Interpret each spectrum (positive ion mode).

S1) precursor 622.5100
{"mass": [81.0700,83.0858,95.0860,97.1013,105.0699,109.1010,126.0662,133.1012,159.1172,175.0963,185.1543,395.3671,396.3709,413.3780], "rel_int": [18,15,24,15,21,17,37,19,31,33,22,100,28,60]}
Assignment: Small ions: 159.1172 C12H15+, 133.1012 C10H13+, 109.1010 C8H13+, 105.0699 C8H9+, 97.1013 C7H13+, 95.0860 C7H11+, 83.0858 C6H11+, 81.0700 C6H9+. No confident formula. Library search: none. It comes off at 5.9 min.

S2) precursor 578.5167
{"mass": [59.0497,67.0546,81.0701,83.0857,87.0442,93.0700,95.0857,97.1013,109.1014,121.1010,252.2688,260.2379,264.2684,265.2737], "rel_int": [11,15,20,12,14,11,20,10,14,12,19,17,100,19], "label": ["C3H7O+","C5H7+","C6H9+","C6H11+","C4H7O2+","C7H9+","C7H11+","C7H13+","C8H13+","C9H13+","C17H34N+","C18H30N+","C18H34N+",""]}
Assignment: A weak lead: Cer 36:3;O3, C36H67NO4, [M+H]+. (p = 0.82). It comes off at 5.9 min.

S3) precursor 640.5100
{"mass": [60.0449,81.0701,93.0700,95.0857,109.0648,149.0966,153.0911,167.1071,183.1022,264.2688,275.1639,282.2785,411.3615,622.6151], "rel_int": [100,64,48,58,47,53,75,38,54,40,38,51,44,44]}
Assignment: Small ions: 149.0966 C10H13O+, 95.0857 C7H11+, 93.0700 C7H9+, 81.0701 C6H9+, 60.0449 C2H6NO+. No confident formula. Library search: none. It comes off at 5.9 min.

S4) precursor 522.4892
{"mass": [57.0704,59.0497,60.0449,69.0703,71.0858,81.0701,83.0858,95.0856,109.1014,248.2367,249.2210,266.2476,267.2508,284.2576], "rel_int": [11,4,100,4,8,13,4,10,6,12,10,53,8,14], "label": ["C4H9+","","C2H6NO+","","C5H11+","C6H9+","","C7H11+","C8H13+","C17H30N+","C17H29O+","C17H32NO+","","C17H34NO2+"]}
Assignment: C33H64NO3+; most likely C33H65NO4 as [M+H-H2O]+. No structure assigned. (p = 0.85). It comes off at 6.0 min.

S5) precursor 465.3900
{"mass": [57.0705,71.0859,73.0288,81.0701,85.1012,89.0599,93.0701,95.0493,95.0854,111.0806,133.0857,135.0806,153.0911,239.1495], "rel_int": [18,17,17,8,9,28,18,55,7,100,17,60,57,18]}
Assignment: Small ions: 95.0854 C7H11+, 93.0701 C7H9+, 89.0599 C4H9O2+, 85.1012 C6H13+, 81.0701 C6H9+, 73.0288 C3H5O2+, 71.0859 C5H11+, 57.0705 C4H9+. Possible markers: 89.0599 (polyethylene glycol unit). No confident formula. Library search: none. It comes off at 6.0 min.

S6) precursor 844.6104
{"mass": [60.0450,67.0546,81.0702,85.0285,91.0389,95.0855,252.2685,253.2728,264.2684,265.2719,282.2793,283.2822,502.4968,520.5092], "rel_int": [3,1,2,4,2,1,12,1,100,15,9,1,3,3], "label": ["","","","C4H5O2+","","","C17H34N+","","C18H34N+","","C18H36NO+","","",""]}
Assignment: Ion formula probably C46H86NO12+. This scan alone may not settle the call. (p = 0.83). It comes off at 6.0 min.

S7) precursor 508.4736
{"mass": [57.0706,81.0702,82.0655,95.0855,111.0806,121.1009,234.2219,236.2376,237.2398,254.2480,262.2527,263.2563,264.2675,490.4652], "rel_int": [7,9,8,21,7,7,11,89,10,10,100,10,34,7], "label": ["C4H9+","C6H9+","C5H8N+","C7H11+","C7H11O+","C9H13+","C16H28N+","C16H30N+","","C16H32NO+","C18H32N+","","C18H34N+","C32H60NO2+ (loss of H2O)"]}
Assignment: A weak lead: Cer 32:2;O2, C32H61NO3, [M+H]+. (p = 0.64). It comes off at 6.1 min.

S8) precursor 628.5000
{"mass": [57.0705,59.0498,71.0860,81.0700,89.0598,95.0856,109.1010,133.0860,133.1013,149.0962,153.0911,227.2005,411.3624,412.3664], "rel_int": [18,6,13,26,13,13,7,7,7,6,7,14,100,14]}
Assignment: Ion formula probably C32H70NO10+. The call may need more than this one scan. It comes off at 6.1 min.

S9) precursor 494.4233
{"mass": [55.0548,79.0544,93.0699,99.0441,105.0699,111.0441,119.0858,133.1012,147.1167,157.1015,163.0752,175.1119,193.1225,297.2785], "rel_int": [21,20,26,100,32,27,27,85,27,19,21,57,69,21], "label": ["C4H7+","C6H7+","C7H9+","C5H7O2+","C8H9+","C6H7O2+","C9H11+","C10H13+","C11H15+","C12H13+","C10H11O2+","C12H15O+","C12H17O2+","C19H37O2+ (loss of C11H19NO2)"]}
Assignment: C30H56NO4+; most likely C30H52O4 as [M+NH4]+. No structure assigned. (p = 0.79). It comes off at 6.1 min.

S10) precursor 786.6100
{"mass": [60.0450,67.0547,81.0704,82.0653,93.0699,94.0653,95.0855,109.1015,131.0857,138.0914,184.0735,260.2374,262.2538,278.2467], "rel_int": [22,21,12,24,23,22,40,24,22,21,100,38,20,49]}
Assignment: Small ions: 131.0857 C10H11+, 109.1015 C8H13+, 95.0855 C7H11+, 94.0653 C6H8N+, 93.0699 C7H9+, 82.0653 C5H8N+, 81.0704 C6H9+, 67.0547 C5H7+, 60.0450 C2H6NO+. No confident formula. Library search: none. It comes off at 6.2 min.

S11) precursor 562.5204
{"mass": [60.0449,67.0546,69.0703,81.0702,83.0858,95.0856,227.2004,260.2368,262.2529,263.2331,280.2633,281.2665,298.2735,324.2898], "rel_int": [100,7,7,11,8,11,7,7,15,7,53,9,12,11], "label": ["C2H6NO+","C5H7+","C5H9+","C6H9+","C6H11+","C7H11+","C14H27O2+","C18H30N+","C18H32N+","","C18H34NO+","","C18H36NO2+","C20H38NO2+"]}
Assignment: A weak lead: Cer 36:2;O3, C36H69NO4, [M+H-H2O]+. (p = 0.54). It comes off at 6.2 min.

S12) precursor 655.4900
{"mass": [57.0705,60.0449,81.0702,93.0699,95.0858,107.0855,149.0960,153.0910,165.0912,167.1068,183.1017,291.1588,411.3625,412.3636], "rel_int": [12,13,35,12,24,12,14,15,12,19,19,23,100,25], "label": ["C4H9+","","C6H9+","C7H9+","C7H11+","C8H11+","C10H13O+","C9H13O2+","C10H13O2+","C10H15O2+","C10H15O3+","C17H23O4+","",""]}
Assignment: Ion formula probably C39H68NaO6+. It comes off at 6.2 min.

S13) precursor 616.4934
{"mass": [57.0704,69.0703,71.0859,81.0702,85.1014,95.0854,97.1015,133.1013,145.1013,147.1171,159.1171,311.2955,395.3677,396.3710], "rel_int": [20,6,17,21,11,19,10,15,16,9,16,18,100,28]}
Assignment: Candidate ion formulas, none certain: C38H66NO5+ (score 0.66, explains 90%). The first would be C38H62O5 as [M+NH4]+. If C38H66NO5+: main product ions: 395.3677 C29H47+, 311.2955 C20H39O2+, 159.1171 C12H15+, 147.1171 C11H15+, 145.1013 C11H13+, 133.1013 C10H13+, 97.1015 C7H13+, 95.0854 C7H11+, 85.1014 C6H13+, 81.0702 C6H9+, 71.0859 C5H11+, 69.0703 C5H9+, 57.0704 C4H9+. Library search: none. It comes off at 6.2 min.

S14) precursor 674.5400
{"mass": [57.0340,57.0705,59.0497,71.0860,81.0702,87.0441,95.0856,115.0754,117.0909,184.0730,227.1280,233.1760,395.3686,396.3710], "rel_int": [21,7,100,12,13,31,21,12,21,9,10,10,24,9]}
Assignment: Small ions: 95.0856 C7H11+, 87.0441 C4H7O2+, 81.0702 C6H9+, 71.0860 C5H11+, 59.0497 C3H7O+, 57.0705 C4H9+, 57.0340 C3H5O+. No confident formula. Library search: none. It comes off at 6.2 min.

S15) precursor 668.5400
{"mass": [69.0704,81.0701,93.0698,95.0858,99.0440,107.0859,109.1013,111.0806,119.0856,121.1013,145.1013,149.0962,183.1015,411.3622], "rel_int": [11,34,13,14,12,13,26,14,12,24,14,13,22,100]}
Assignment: Small ions: 145.1013 C11H13+, 121.1013 C9H13+, 119.0856 C9H11+, 109.1013 C8H13+, 107.0859 C8H11+, 95.0858 C7H11+, 93.0698 C7H9+, 81.0701 C6H9+, 69.0704 C5H9+. No confident formula. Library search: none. It comes off at 6.2 min.

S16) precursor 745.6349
{"mass": [59.0497,89.0597,95.0858,184.0739,252.2684,262.2529,263.2564,264.2684,265.2714,282.2788,502.4962,520.5097,521.5103,682.5621], "rel_int": [3,3,4,5,8,5,5,100,17,8,4,11,4,3], "label": ["","","","","C17H34N+","C18H32N+","","C18H34N+","","C18H36NO+","","C34H66NO2+","",""]}
Assignment: C42H85N2O8+; most likely C42H81NO8 as [M+NH4]+. No structure assigned. This scan alone may not settle the call. (p = 0.78). It comes off at 6.2 min.

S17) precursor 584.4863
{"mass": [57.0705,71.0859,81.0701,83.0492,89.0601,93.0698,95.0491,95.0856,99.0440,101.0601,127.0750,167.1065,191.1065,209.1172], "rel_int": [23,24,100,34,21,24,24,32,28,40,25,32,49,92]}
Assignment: Small ions: 101.0601 C5H9O2+, 95.0856 C7H11+, 93.0698 C7H9+, 89.0601 C4H9O2+, 81.0701 C6H9+, 71.0859 C5H11+, 57.0705 C4H9+. Possible markers: 89.0601 (polyethylene glycol unit). Candidate ion formulas, none certain: C34H66NO6+ (score 0.45, explains 97%). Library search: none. It comes off at 6.2 min.

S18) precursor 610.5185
{"mass": [67.0546,79.0545,81.0701,82.0653,93.0700,95.0856,107.0857,121.1011,252.2686,264.2684,265.2719,282.2786,283.2824,592.5074], "rel_int": [3,2,3,4,3,3,2,2,7,100,16,12,2,2], "label": ["","","","C5H8N+","","","","","C17H34N+","C18H34N+","","C18H36NO+","",""]}
Assignment: Probably Cer 40:7;O2, C40H67NO3, as [M+H]+. (p = 0.80). It comes off at 6.2 min.

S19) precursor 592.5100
{"mass": [57.0705,67.0547,71.0860,81.0703,85.1013,95.0858,252.2690,262.2531,264.2687,265.2714,282.2787,309.3267,310.3105,327.3367], "rel_int": [8,4,6,7,8,4,9,8,100,14,7,9,21,6], "label": ["C4H9+","","C5H11+","C6H9+","C6H13+","","C17H34N+","C18H32N+","C18H34N+","","C18H36NO+","","C20H40NO+",""]}
Assignment: Probably Cer 40:7;O2, C40H67NO3, as [M+H-H2O]+. (p = 0.81). It comes off at 6.3 min.

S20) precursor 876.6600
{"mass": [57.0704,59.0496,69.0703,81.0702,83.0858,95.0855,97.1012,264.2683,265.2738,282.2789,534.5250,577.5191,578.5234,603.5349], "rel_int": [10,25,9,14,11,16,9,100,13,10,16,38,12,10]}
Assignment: Small ions: 97.1012 C7H13+, 95.0855 C7H11+, 83.0858 C6H11+, 81.0702 C6H9+, 69.0703 C5H9+, 59.0496 C3H7O+, 57.0704 C4H9+. No confident formula. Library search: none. It comes off at 6.3 min.

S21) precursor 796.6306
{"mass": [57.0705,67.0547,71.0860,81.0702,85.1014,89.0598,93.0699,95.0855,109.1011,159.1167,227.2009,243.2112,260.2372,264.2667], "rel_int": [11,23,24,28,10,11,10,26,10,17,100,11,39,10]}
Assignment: Small ions: 159.1167 C12H15+, 109.1011 C8H13+, 95.0855 C7H11+, 93.0699 C7H9+, 89.0598 C4H9O2+, 85.1014 C6H13+, 81.0702 C6H9+, 71.0860 C5H11+, 67.0547 C5H7+, 57.0705 C4H9+. No confident formula. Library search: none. It comes off at 6.3 min.

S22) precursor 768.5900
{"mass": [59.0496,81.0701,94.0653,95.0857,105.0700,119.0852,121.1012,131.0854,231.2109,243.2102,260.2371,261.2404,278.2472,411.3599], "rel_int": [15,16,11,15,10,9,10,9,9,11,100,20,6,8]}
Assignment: Small ions: 131.0854 C10H11+, 121.1012 C9H13+, 119.0852 C9H11+, 105.0700 C8H9+, 95.0857 C7H11+, 94.0653 C6H8N+, 81.0701 C6H9+, 59.0496 C3H7O+. No confident formula. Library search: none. It comes off at 6.3 min.

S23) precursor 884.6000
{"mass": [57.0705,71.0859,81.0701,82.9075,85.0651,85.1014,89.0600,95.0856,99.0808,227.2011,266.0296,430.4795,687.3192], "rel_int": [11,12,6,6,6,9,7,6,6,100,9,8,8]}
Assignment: Small ions: 99.0808 C6H11O+, 95.0856 C7H11+, 89.0600 C4H9O2+, 85.1014 C6H13+, 85.0651 C5H9O+, 81.0701 C6H9+, 71.0859 C5H11+, 57.0705 C4H9+. No confident formula. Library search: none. It comes off at 6.3 min.

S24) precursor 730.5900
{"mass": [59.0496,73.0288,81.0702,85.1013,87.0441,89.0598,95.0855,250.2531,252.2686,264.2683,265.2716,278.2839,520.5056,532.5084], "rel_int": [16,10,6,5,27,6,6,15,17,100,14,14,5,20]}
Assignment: Small ions: 95.0855 C7H11+, 89.0598 C4H9O2+, 87.0441 C4H7O2+, 85.1013 C6H13+, 81.0702 C6H9+, 73.0288 C3H5O2+, 59.0496 C3H7O+. Candidate ion formulas, none certain: C45H81NO4P+ (score 0.09, explains 91%). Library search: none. It comes off at 6.3 min.

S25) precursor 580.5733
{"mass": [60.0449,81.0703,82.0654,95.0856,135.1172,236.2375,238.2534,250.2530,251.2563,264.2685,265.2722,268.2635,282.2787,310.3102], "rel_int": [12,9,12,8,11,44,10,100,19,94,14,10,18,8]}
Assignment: Small ions: 135.1172 C10H15+, 95.0856 C7H11+, 82.0654 C5H8N+, 81.0703 C6H9+, 60.0449 C2H6NO+. No confident formula. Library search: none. It comes off at 6.3 min.

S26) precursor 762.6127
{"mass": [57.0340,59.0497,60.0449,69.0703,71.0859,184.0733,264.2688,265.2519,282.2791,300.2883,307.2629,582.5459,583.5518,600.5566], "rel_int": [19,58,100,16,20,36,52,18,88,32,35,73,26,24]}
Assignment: Small ions: 71.0859 C5H11+, 69.0703 C5H9+, 60.0449 C2H6NO+, 59.0497 C3H7O+, 57.0340 C3H5O+. No confident formula. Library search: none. It comes off at 6.3 min.

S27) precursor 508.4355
{"mass": [81.0700,93.0699,95.0855,95.9313,97.0285,105.0698,107.0855,111.0441,121.1012,133.1012,161.0963,179.1068,341.1540], "rel_int": [10,10,5,4,5,8,9,100,7,34,48,45,5], "label": ["C6H9+","C7H9+","C7H11+","","C5H5O2+","C8H9+","C8H11+","C6H7O2+","C9H13+","C10H13+","C11H13O+","C11H15O2+",""]}
Assignment: C31H58NO4+; most likely C31H54O4 as [M+NH4]+. No structure assigned. (p = 0.83). It comes off at 6.3 min.

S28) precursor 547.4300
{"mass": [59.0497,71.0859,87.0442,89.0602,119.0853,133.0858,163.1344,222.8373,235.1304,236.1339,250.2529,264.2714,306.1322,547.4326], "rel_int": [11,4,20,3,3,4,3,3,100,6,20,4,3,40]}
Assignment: Small ions: 87.0442 C4H7O2+, 59.0497 C3H7O+. No confident formula. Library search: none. It comes off at 6.3 min.

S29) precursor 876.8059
{"mass": [57.0704,59.0496,67.0546,69.0703,71.0859,81.0701,83.0858,85.1014,95.0857,97.1014,109.1014,264.2685,577.5194,578.5226], "rel_int": [30,44,24,32,22,40,30,17,45,20,24,100,61,21], "label": ["C4H9+","C3H7O+","C5H7+","C5H9+","C5H11+","C6H9+","C6H11+","C6H13+","C7H11+","C7H13+","C8H13+","C18H34N+","C37H69O4+",""]}
Assignment: Ion formula C55H106NO6+; adduct and structure open. Likely class: Glycerolipids. This scan alone may not settle the call. (p = 0.91). It comes off at 6.4 min.

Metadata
Source: Homo sapiens
MS platform: Q Exactive
Sample metadata: method: C18 reverse phase, positive ESI, Q Exactive; material: feces; extract: ethanol-water (9:1); time: day 3
Keywords: SEED, untargeted metabolomics, fecal
Accession: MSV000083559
